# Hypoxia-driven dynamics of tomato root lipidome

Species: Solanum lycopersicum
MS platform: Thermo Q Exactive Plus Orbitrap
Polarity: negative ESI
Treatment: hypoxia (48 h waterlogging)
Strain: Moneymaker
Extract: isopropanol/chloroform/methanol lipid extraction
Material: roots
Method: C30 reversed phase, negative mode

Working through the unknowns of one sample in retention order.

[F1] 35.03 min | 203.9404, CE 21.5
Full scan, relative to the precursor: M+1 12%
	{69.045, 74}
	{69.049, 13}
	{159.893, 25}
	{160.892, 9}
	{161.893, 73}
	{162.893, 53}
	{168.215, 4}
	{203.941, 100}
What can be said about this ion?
Reads as inorganic or metal-containing ion.

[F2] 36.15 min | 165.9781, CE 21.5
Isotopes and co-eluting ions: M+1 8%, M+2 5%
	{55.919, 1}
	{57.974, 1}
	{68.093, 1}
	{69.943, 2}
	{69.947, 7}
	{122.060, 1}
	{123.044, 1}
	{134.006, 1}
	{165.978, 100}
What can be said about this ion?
Reads as inorganic or metal-containing ion.

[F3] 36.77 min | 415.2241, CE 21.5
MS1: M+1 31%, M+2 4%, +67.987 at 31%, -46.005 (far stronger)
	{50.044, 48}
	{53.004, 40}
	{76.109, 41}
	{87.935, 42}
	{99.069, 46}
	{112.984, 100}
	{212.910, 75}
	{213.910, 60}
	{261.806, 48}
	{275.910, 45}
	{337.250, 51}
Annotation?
Best ion formula, uncertain: C23H31N2O5-. Much of the strong signal is not assigned to this ion.

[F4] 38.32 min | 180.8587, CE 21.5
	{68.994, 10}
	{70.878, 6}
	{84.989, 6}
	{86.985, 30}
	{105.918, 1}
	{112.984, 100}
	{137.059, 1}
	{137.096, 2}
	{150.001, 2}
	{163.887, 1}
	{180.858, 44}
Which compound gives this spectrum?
Reads as inorganic or metal-containing ion. The spectrum may be mixed.

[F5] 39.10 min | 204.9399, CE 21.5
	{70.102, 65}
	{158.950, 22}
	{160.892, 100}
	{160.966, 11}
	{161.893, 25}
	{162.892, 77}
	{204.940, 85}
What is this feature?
Reads as inorganic or metal-containing ion. A better scan would help confirm this. The spectrum may be mixed.

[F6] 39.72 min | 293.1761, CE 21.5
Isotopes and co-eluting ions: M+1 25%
	{71.012, 4}
	{74.107, 5}
	{95.001, 4}
	{99.067, 4}
	{101.065, 4}
	{130.831, 5}
	{135.902, 4}
	{182.117, 5}
	{200.858, 25}
	{215.244, 4}
	{220.146, 7}
	{221.154, 71} C14H21O2- (C3H4O2 lost)
	{236.105, 100} C13H16O4-•
	{293.176, 43} C17H25O4- precursor
What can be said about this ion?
The ion is C17H25O4-. A better scan would help confirm this.

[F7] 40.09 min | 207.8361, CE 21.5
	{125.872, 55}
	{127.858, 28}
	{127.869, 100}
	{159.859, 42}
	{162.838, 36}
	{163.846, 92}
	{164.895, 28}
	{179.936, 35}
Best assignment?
Reads as inorganic or metal-containing ion.

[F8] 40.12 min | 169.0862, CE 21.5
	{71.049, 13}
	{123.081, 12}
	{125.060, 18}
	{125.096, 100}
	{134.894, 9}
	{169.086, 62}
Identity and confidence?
Mass differences fit CO2 to 125.096, CH2O2 to 123.081. No formula scored well. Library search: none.

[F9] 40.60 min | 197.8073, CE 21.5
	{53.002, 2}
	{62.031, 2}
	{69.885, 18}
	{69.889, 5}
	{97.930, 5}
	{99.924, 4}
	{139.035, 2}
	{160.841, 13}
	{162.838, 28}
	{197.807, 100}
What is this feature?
Reads as inorganic or metal-containing ion.

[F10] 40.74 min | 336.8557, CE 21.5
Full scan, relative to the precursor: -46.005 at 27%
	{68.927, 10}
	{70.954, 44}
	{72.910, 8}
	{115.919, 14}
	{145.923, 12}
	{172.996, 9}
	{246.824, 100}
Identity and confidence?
Reads as inorganic or metal-containing ion.

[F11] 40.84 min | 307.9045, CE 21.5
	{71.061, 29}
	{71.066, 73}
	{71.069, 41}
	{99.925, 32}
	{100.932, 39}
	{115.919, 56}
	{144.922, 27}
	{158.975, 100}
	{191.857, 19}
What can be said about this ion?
Reads as inorganic or metal-containing ion.
